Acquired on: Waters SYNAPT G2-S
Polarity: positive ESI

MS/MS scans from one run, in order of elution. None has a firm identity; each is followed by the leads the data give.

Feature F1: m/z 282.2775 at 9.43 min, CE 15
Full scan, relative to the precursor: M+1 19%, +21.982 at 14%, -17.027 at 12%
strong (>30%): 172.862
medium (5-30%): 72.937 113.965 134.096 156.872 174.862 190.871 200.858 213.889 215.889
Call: Ion formula probably C18H36NO+. Much of the strong signal is not assigned to this ion.

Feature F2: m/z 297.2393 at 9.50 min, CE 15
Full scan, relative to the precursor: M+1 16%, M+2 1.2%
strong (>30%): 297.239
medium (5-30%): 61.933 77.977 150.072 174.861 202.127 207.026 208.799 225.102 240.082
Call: Likely siloxane background ion. A better scan would help confirm this. (p = 0.93)

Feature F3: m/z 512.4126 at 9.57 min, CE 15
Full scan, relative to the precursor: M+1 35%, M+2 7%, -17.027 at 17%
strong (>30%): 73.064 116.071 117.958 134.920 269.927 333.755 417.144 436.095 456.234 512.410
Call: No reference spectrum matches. No confident formula.

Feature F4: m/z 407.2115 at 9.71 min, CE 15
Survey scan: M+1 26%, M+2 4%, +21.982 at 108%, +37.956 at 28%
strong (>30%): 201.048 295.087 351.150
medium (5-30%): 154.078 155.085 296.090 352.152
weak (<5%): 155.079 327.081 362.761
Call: Ion C26H32O2P+, likely [M+H]+ of C26H31O2P; structure open. Class: Benzene and substituted derivatives. (p = 0.90).
Peak formulas, by exact mass: 295.087 = C18H16O2P+ (loss of C8H16) | 351.150 = C22H24O2P+ (loss of C4H8)

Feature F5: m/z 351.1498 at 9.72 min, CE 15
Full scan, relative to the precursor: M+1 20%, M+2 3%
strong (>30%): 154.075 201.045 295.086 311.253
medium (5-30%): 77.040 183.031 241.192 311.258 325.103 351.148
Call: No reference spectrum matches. No confident formula.

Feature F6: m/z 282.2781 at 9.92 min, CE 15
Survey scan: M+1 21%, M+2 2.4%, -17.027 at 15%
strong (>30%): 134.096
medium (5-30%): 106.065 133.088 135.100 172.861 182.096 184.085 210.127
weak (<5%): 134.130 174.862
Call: Ion formula probably C18H36NO+.

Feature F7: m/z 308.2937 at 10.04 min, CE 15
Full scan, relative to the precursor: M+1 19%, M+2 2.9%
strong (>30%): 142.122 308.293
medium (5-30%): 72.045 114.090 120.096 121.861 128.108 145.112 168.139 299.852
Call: Ion formula probably C20H38NO+.

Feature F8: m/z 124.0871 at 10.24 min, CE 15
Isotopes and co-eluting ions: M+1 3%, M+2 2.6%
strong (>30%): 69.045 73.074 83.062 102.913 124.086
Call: Ion formula probably C6H10N3+.

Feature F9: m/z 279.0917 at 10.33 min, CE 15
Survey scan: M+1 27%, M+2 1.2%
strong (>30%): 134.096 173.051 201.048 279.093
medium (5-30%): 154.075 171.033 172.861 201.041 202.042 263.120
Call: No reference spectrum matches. No confident formula.

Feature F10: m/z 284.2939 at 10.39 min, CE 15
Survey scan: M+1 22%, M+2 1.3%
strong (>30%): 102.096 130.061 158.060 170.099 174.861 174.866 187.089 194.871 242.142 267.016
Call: Ion formula probably C18H38NO+. Much of the strong signal is not assigned to this ion.

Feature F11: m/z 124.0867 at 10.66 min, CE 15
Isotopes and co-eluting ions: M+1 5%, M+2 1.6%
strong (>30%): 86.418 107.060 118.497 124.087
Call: Ion formula C6H10N3+; adduct and structure open. A better scan would help confirm this.

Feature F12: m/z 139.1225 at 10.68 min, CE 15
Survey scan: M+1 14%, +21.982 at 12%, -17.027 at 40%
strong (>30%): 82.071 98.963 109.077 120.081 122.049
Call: Ion formula probably C8H15N2+. Much of the strong signal is not assigned to this ion.

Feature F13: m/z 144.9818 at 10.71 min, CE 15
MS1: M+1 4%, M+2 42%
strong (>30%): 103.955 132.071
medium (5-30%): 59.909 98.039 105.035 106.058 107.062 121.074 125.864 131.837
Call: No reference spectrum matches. No confident formula.

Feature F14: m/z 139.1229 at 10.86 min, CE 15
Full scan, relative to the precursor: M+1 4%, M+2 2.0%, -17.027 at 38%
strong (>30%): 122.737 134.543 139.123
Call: Ion formula probably C8H15N2+. A better scan would help confirm this.

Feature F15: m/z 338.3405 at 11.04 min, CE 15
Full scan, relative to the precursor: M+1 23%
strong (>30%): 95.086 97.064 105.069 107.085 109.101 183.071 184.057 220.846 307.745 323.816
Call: Ion formula probably C22H44NO+. Much of the strong signal is not assigned to this ion.

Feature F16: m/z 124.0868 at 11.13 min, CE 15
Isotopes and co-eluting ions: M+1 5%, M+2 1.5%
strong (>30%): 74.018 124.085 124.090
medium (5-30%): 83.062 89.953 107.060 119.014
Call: Ion formula probably C6H10N3+.

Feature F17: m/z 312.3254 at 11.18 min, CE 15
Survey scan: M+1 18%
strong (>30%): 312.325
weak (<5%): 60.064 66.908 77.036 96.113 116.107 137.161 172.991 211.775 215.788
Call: Ion formula probably C20H42NO+.

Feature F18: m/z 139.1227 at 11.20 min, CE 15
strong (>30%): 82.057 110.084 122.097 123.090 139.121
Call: Ion formula C8H15N2+; adduct and structure open. The spectrum may be mixed.

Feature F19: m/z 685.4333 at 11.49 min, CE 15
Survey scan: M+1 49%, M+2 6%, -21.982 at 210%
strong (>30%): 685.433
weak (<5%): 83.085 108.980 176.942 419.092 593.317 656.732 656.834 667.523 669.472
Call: Ion formula C42H63NaO4P+; adduct and structure open. Another ion of the same compound would help confirm this.

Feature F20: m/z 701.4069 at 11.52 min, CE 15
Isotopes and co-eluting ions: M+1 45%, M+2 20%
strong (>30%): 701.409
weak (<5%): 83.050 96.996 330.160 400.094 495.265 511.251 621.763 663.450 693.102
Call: Ion formula C42H63KO4P+; adduct and structure open. Another ion of the same compound would help confirm this.

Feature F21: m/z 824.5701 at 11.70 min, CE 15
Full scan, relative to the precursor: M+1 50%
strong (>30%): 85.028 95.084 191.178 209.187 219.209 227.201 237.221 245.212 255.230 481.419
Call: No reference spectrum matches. No confident formula.

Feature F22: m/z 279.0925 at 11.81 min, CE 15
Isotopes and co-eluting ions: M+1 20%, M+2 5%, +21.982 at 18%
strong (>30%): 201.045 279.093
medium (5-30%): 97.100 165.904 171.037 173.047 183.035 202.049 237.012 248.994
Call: Ion formula C18H16OP+; adduct and structure open. A better scan would help confirm this.

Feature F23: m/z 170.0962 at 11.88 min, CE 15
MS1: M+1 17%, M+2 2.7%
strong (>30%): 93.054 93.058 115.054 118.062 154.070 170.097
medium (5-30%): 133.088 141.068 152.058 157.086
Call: Ion formula probably C12H12N+. Much of the strong signal is not assigned to this ion.

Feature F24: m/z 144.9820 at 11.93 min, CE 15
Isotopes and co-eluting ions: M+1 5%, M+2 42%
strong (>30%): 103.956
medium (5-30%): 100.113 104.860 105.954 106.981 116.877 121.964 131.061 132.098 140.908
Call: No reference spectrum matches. No confident formula.

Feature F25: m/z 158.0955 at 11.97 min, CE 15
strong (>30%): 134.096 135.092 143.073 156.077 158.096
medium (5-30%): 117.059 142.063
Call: Ion C11H12N+, likely [M+H]+ of C11H11N; structure open. The spectrum may be mixed.

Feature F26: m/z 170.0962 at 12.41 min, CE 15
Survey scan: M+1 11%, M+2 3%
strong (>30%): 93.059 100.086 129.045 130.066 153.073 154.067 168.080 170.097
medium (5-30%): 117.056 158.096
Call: Ion formula C12H12N+; adduct and structure open.

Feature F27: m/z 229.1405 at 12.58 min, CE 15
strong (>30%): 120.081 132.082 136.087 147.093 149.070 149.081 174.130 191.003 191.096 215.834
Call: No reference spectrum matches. No confident formula.

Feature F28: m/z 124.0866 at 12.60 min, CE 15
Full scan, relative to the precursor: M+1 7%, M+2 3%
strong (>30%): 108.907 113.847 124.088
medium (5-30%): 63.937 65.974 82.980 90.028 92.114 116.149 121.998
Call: Ion formula C6H10N3+; adduct and structure open. A better scan would help confirm this. Much of the strong signal is not assigned to this ion.

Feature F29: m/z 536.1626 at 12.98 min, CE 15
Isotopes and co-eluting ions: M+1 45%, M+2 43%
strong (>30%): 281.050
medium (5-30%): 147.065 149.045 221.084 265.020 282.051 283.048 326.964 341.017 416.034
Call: Likely siloxane background ion. (p = 0.95)

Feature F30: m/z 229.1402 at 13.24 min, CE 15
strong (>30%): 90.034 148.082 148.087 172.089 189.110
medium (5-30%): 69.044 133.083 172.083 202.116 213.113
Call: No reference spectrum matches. No confident formula.
